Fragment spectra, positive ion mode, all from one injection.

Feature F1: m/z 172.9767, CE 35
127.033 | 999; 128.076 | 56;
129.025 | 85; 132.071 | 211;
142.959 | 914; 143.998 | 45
Likely inorganic or metal-containing ion. A better scan would help confirm this. Estimated probability 0.78. Elutes at 396 s.

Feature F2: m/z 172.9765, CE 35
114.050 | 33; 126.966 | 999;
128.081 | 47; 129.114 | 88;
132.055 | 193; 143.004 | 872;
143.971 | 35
Likely inorganic or metal-containing ion. A better scan would help confirm this. Estimated probability 0.78. Elutes at 398 s.

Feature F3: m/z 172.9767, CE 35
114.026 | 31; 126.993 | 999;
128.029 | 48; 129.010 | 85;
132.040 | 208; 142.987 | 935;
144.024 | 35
Likely inorganic or metal-containing ion. Estimated probability 0.80. Elutes at 399 s.

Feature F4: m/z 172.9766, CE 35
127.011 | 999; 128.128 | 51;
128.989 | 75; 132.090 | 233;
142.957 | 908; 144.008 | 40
Likely inorganic or metal-containing ion. A better scan would help confirm this. Estimated probability 0.78. Elutes at 403 s.

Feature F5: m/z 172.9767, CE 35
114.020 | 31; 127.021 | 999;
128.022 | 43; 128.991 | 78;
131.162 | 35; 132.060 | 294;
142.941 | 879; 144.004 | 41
Likely inorganic or metal-containing ion. A better scan would help confirm this. Estimated probability 0.78. Elutes at 405 s.

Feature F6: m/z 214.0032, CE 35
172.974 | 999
Likely inorganic or metal-containing ion. Estimated probability 0.65. Elutes at 405 s.

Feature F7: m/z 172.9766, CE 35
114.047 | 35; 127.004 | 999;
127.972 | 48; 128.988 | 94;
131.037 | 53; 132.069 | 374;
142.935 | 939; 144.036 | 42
Likely inorganic or metal-containing ion. A better scan would help confirm this. Estimated probability 0.78. Elutes at 407 s.

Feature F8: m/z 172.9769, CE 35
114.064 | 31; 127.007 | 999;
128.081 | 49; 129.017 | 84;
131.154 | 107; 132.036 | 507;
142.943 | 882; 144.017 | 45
Likely inorganic or metal-containing ion. A better scan would help confirm this. Estimated probability 0.78. Elutes at 409 s.

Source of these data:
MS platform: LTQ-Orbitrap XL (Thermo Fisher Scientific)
Run details: blank or medium control
Study: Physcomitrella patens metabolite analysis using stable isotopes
